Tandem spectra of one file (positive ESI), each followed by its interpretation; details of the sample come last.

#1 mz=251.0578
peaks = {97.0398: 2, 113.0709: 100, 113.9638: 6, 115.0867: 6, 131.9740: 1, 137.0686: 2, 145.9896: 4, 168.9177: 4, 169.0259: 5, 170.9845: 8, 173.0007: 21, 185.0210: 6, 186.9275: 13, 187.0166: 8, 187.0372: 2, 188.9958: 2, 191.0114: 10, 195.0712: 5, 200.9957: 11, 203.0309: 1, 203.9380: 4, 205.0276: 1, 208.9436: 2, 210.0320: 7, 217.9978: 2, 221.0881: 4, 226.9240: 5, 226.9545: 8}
Fragments with one fitting formula: 113.0709 C5H9N2O+. Retention 12.7 min.

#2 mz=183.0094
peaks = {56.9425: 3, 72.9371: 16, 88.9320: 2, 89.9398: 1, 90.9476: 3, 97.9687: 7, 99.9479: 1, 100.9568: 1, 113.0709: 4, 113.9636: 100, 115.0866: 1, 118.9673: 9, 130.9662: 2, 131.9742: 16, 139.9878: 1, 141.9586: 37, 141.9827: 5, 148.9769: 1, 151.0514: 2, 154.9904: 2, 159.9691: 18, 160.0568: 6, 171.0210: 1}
Likely inorganic or metal-containing ion. Retention 12.8 min.

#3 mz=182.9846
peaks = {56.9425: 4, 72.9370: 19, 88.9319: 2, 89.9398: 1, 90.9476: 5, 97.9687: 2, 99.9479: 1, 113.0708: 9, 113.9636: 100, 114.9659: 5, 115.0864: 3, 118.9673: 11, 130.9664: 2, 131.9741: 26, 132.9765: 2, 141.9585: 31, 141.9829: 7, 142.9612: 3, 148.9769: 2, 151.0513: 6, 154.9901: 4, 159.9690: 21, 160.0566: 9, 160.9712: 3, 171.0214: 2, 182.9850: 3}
Likely inorganic or metal-containing ion. Retention 12.7 min.

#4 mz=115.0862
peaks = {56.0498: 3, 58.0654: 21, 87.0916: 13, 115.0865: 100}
Tentatively 1,3-Dimethyl-2-imidazolidinone, CN1CCN(C)C1=O (C5H10N2O, [M+H]+). Retention 12.7 min.
Possible structures for C5H10N2O [M+H]+ (probability): 1,3-Dimethyl-2-imidazolidinone, CN1CCN(C)C1=O, p=0.68; 1-methylpiperazin-2-one, CN1CCNCC1=O, p=0.07; something else, p=0.25
Fragment ions: 56.0498 C3H6N+ (loss of C2H5NO); 58.0654 C3H8N+ (loss of C2H3NO); 87.0916 C4H11N2+ (loss of CO); 115.0865 precursor

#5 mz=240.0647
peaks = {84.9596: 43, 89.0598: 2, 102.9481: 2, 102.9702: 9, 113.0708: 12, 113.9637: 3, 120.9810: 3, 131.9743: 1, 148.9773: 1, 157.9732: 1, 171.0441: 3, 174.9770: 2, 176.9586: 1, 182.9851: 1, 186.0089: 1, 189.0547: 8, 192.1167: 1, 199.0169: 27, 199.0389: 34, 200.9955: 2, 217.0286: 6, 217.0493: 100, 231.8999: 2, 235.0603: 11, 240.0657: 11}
Likely calcium adduct ion: CaC8H14N3O3+. Retention 12.5 min.

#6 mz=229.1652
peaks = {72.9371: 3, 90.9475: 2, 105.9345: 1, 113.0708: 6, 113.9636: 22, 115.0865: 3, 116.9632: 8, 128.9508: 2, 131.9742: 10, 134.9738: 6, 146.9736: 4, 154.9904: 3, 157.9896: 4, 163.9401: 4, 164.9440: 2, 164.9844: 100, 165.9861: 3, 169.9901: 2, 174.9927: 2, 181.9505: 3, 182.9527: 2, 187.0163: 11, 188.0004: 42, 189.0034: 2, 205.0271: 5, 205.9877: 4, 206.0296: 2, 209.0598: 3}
Tentative composition C10H21N4O2+. This spectrum alone may not be enough to confirm it. Some main peaks are unassigned, so the spectrum may be mixed. Retention 12.5 min.

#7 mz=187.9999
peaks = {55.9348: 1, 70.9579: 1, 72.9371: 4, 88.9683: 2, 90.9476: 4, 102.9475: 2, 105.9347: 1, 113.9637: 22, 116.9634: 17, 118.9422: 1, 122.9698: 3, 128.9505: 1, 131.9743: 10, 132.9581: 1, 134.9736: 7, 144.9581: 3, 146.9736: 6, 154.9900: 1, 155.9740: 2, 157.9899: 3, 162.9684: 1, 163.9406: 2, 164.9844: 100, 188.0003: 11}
Likely inorganic or metal-containing ion. Retention 12.8 min.

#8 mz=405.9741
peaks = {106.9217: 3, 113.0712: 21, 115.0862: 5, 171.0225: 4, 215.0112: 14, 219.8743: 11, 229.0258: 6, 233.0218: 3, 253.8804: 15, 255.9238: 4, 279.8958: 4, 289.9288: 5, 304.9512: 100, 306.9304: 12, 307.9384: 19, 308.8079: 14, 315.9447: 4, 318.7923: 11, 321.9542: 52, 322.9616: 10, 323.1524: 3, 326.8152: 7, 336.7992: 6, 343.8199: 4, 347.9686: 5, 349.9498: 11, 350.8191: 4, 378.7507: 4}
Likely inorganic or metal-containing ion. Retention 12.7 min.

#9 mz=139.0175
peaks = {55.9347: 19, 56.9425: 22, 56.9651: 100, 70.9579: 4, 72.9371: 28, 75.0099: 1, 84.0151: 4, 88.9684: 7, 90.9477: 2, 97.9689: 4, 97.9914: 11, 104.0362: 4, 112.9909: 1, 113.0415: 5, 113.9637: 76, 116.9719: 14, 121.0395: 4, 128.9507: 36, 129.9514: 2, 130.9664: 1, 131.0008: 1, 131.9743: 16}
Likely inorganic or metal-containing ion. Retention 12.5 min.

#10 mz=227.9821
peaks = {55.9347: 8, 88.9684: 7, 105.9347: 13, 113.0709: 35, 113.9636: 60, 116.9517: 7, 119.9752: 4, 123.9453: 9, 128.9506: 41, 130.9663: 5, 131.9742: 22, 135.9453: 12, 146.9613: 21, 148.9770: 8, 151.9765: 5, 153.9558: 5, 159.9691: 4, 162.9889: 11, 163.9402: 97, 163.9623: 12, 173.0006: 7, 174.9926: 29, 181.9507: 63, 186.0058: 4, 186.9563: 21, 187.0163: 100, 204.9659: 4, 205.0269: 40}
Likely inorganic or metal-containing ion. Retention 12.8 min.

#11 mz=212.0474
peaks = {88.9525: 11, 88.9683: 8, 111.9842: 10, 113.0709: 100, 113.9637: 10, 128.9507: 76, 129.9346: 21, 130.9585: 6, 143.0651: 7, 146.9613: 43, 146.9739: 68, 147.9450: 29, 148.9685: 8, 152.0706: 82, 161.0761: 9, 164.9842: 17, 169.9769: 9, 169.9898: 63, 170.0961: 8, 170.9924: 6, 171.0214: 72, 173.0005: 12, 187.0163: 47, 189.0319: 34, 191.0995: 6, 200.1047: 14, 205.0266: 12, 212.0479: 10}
Likely iron adduct ion: FeC7H14N3O+. Retention 12.5 min.

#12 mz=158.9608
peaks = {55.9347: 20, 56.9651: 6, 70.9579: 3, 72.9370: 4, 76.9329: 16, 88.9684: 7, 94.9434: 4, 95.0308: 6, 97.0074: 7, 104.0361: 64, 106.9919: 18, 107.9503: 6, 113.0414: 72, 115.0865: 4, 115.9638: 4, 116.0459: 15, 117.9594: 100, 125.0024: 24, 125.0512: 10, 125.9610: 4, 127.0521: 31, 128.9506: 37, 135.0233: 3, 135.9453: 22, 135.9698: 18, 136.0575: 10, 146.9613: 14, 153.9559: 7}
Likely inorganic or metal-containing ion. A better scan would help confirm this. Retention 12.7 min.

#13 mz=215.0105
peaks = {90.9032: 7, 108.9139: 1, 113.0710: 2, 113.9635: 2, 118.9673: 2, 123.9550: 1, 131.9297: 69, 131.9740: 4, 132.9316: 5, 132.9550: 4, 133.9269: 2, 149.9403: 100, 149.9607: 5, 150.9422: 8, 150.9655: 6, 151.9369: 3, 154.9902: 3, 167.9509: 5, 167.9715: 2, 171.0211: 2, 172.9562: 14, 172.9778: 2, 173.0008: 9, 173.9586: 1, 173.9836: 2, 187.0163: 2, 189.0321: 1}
Likely inorganic or metal-containing ion. Retention 12.7 min.

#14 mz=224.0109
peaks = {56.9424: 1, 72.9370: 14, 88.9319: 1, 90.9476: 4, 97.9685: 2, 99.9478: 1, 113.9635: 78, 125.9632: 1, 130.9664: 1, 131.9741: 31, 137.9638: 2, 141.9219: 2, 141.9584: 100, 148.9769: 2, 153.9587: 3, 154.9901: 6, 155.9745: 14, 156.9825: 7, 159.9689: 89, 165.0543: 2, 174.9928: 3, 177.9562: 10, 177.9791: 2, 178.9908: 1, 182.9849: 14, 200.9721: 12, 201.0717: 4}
Likely inorganic or metal-containing ion. Retention 12.5 min.

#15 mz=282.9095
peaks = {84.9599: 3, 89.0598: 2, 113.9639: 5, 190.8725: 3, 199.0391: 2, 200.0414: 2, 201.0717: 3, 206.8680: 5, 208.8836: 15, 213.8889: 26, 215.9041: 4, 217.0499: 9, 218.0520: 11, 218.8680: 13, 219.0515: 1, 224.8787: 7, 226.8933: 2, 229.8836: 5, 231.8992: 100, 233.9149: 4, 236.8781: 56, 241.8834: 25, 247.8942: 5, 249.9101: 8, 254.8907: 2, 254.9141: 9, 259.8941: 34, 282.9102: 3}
Likely inorganic or metal-containing ion. Retention 12.6 min.

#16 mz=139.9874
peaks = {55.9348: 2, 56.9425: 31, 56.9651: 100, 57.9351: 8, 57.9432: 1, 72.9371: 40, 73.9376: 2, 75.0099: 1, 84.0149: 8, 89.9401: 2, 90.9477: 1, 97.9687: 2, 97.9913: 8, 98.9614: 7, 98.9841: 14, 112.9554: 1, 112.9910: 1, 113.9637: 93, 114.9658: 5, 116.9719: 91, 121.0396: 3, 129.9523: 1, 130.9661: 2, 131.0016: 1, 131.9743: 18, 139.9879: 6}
Likely inorganic or metal-containing ion. Retention 12.5 min.

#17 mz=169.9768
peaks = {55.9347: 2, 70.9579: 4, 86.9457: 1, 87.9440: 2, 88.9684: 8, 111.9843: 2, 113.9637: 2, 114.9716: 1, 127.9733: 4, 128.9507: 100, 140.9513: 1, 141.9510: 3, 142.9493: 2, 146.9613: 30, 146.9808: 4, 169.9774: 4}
Likely inorganic or metal-containing ion. Retention 12.5 min.

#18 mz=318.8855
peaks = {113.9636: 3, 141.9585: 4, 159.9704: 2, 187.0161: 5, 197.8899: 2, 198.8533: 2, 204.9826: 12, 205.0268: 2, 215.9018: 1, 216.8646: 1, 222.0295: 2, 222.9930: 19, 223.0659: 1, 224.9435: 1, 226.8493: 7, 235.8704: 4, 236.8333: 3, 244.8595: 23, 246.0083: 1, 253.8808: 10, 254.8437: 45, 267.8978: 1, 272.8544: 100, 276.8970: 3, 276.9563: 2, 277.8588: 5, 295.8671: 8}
Likely inorganic or metal-containing ion. Retention 12.8 min.

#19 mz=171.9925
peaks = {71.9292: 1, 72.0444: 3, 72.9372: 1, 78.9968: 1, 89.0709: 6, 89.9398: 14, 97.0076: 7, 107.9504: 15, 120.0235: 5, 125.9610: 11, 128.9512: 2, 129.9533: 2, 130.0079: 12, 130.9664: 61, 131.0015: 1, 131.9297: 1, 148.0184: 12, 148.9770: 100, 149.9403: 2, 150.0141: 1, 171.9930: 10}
Likely inorganic or metal-containing ion. Retention 12.4 min.

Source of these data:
Sample origin: Ceratotherium simum
Acquired on: Q Exactive
Study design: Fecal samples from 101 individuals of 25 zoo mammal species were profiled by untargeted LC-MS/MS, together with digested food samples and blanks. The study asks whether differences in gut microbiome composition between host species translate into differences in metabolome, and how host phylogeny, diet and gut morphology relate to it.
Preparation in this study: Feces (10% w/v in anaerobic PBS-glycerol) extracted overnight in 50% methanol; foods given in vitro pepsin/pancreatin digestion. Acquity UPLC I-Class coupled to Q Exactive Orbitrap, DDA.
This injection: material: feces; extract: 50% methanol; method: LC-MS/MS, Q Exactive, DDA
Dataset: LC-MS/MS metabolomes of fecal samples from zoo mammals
